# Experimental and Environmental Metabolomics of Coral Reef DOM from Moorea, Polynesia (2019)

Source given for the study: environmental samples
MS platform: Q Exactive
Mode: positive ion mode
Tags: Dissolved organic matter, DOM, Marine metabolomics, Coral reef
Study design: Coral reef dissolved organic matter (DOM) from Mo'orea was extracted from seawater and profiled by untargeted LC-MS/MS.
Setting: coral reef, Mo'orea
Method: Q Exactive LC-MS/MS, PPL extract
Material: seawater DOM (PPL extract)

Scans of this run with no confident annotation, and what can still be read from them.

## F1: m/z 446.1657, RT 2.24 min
301.1083 44 C17H17O5+
329.1034 48 C18H17O6+
347.0768 42 C17H15O8+ loss of C2H13NO3
347.1142 65 C18H19O7+ loss of CH9NO4
365.0875 60 C17H17O9+ loss of C2H11NO2
365.1252 63
375.1094 67 C19H19O8+ loss of H9NO3
393.1201 100
411.0923 62
411.1320 74
Annotation: Ion C19H28NO11+, likely [M+NH4]+ of C19H24O11; structure open. (p = 0.99)

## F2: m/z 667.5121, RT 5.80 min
114.0915 100 C6H12NO+
209.1652 13 C12H21N2O+
227.1757 31 C12H23N2O2+
228.1598 30 C12H22NO3+
322.2497 11 C18H32N3O2+
340.2599 15 C18H34N3O3+
341.2437 19 C18H33N2O4+
357.2861 8 C18H37N4O3+
453.3445 10 C24H45N4O4+
667.5123 66 C35H67N6O6+ (precursor)
Annotation: Best ion formula, uncertain: C35H67N6O6+. (p = 0.54).
Candidates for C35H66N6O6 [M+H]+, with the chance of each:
- CCCCC(=O)NCCCCCC(=O)NCCCCCC(=O)NCCCCCC(=O)NCCCCCC(=O)NCCCCCC(N)=O (in silico): 12%
- something else: 88%

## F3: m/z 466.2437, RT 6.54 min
87.0442 100 C4H7O2+
99.0441 49 C5H7O2+
367.1911 50 C23H27O4+ loss of CH9NO4
385.1636 72 C22H25O6+ loss of C2H11NO2
385.2033 55
403.1718 58
413.2012 80
431.1678 86
431.2183 92
449.1716 73
Annotation: Best ion formula, uncertain: C24H36NO8+. (p = 0.90)

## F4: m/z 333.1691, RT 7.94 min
95.0856 33 C7H11+
107.0855 40 C8H11+
109.1014 35 C8H13+
145.1016 34 C11H13+
157.1016 33 C12H13+
287.1645 36 C18H23O3+ loss of CH2O2
297.1856 34
315.1593 47 C19H23O4+ loss of H2O
315.1963 57
333.1693 100 C19H25O5+ (precursor)
Annotation: Ion formula C19H25O5+; adduct and structure open. (p = 1.00)

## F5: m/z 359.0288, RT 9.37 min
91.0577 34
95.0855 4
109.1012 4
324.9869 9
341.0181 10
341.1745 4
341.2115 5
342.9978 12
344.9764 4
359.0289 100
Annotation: Neutral losses: H2O to 341.0181. Candidate ion formulas, none certain: C14H16ClN2O3S2+, score 0.50. If right, neutral C14H15ClN2O3S2, [M+H]+. Under C14H16ClN2O3S2+: fragment formulas: 342.9978 C13H12ClN2O3S2+, 341.0181 C14H14ClN2O2S2+, 324.9869 C13H10ClN2O2S2+, 109.1012 C8H13+, 95.0855 C7H11+, 91.0577 C4H11S+. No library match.

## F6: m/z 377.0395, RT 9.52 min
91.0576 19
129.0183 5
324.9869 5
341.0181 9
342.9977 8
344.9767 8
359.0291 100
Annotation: Neutral losses: H2O to 359.0291. Candidate ion formulas, none certain: C11H13N4O9S+, score 0.23. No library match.

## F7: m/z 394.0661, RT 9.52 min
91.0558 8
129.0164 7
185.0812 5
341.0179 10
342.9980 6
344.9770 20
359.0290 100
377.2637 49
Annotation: Reads as siloxane background ion. (p = 0.95)

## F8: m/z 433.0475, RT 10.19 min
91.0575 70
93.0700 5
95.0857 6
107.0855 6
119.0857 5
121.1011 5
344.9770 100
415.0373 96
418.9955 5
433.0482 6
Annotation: Neutral losses: H2O to 415.0373. Fragments with one fitting formula: 107.0855 C8H11+, 95.0857 C7H11+, 93.0700 C7H9+. No confident formula. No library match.
